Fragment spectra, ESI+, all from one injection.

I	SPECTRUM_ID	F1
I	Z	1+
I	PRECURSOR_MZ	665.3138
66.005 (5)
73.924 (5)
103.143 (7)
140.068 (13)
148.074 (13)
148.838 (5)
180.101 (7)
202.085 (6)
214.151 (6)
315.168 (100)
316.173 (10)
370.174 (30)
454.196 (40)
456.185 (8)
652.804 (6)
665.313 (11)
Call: Ranked ion formulas (unconfirmed): C37H44F3N4O2S+ (78% of fragment height). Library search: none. Retention time: 4.4 min.

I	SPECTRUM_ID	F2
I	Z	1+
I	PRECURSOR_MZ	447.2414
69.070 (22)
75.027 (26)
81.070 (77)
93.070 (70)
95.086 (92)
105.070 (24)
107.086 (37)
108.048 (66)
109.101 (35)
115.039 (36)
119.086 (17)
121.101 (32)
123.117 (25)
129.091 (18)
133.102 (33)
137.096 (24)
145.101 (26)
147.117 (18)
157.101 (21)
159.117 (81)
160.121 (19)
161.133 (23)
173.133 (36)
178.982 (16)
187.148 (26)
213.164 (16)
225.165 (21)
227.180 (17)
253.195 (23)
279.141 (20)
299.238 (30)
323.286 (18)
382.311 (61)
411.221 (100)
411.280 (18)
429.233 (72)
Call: Mass differences fit H2O to 429.233, 2 H2O to 411.221. Small ions: 159.117 C12H15+, 95.086 C7H11+, 81.070 C6H9+. Ranked ion formulas (unconfirmed): C22H39O7S+ (88% of fragment height). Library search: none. Retention time: 4.4 min.

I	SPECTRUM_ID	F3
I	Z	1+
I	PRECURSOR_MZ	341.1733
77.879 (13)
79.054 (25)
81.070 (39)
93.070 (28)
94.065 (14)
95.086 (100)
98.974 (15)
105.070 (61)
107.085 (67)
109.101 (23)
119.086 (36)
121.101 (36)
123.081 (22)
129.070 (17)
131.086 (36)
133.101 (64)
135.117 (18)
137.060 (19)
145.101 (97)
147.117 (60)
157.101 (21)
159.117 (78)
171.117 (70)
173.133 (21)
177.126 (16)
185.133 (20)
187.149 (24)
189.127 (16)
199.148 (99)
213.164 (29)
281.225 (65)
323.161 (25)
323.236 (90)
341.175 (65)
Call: Assigned ions: 199.148 C15H19+, 145.101 C11H13+, 95.086 C7H11+. Tentative composition C21H25O4+. Retention time: 4.4 min.

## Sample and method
Sample origin: Rattus norvegicus
Instrument: Q Exactive
Preparation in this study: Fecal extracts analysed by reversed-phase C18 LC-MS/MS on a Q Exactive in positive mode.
Setting: normal light-dark cycle
Treatment: prebiotic diet
Material: feces
Study: ONR Primary - Rat - fecal
Keywords: ONR, Stool, metabolomics, sleep, GNPS
Repository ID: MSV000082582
